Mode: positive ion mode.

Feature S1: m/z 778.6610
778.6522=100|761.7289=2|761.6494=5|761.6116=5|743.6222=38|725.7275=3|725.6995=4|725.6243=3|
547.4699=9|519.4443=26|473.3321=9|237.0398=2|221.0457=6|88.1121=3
Mass differences fit H2O + NH3 to 743.6222. By mass alone: 88.1121 C5H14N+. It comes off at 8.8 min.

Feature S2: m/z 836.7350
836.7334=100 <precursor>|819.7056=6 <C51H95O7+ loss of NH3>|818.7180=4 <C51H96NO6+ loss of H2O>|801.6931=69 <C51H93O6+ loss of H2O + NH3>|783.6897=6 <C51H91O5+ loss of 2 H2O + NH3>|575.5045=4 <C37H67O4+>|573.4926=7|565.4828=3 <C35H65O5+>|
564.4745=3|549.4890=32 <C35H65O4+>|547.4741=31 <C35H63O4+>|545.4540=52|521.4591=3 <C33H61O4+>|519.4446=4
Tentative composition C51H98NO7+. It comes off at 8.8 min.

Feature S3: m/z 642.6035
642.6060=21 <precursor>|607.5663=100 <C39H75O4+ loss of H2O + NH3>|369.3358=7 <C23H45O3+>|341.3040=19 <C21H41O3+>|313.2708=8
Tentative composition C39H80NO5+. It comes off at 8.9 min.

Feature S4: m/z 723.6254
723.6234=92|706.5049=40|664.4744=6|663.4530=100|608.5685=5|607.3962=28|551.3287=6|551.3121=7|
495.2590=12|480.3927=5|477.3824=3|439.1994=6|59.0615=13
Tentative composition C43H83N2O6+. Another ion of the same compound would help confirm this. It comes off at 8.9 min.

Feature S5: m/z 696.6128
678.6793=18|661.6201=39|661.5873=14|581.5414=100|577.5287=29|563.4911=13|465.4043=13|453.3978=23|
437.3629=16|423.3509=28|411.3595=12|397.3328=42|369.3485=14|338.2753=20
Ion formula C42H82NO6+; adduct and structure open. A better scan would help confirm this. It comes off at 9.0 min.

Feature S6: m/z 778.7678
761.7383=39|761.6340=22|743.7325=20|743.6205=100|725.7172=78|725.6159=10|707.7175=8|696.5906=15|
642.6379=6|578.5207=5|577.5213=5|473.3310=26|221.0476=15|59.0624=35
Ion C50H100NO4+, likely [M+NH4]+ of C50H96O4; structure open. It comes off at 9.2 min.

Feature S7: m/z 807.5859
807.5825=34 <precursor>|790.6592=7|576.5055=4|550.4891=100 <C37H67K+•>|549.4829=42|548.4743=61 <C37H65K+•>|547.4713=23 <C35H63O4+>|536.4413=4|
535.4343=3|534.4255=3|522.4665=4|521.4527=4|520.4476=3|88.1127=6
Tentative composition C49H84KO6+. Another ion of the same compound would help confirm this. It comes off at 9.2 min.

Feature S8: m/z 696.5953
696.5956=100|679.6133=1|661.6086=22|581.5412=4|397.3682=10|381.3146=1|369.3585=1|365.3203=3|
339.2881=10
Ion formula C45H78NO4+; adduct and structure open. A better scan would help confirm this. It comes off at 9.3 min.

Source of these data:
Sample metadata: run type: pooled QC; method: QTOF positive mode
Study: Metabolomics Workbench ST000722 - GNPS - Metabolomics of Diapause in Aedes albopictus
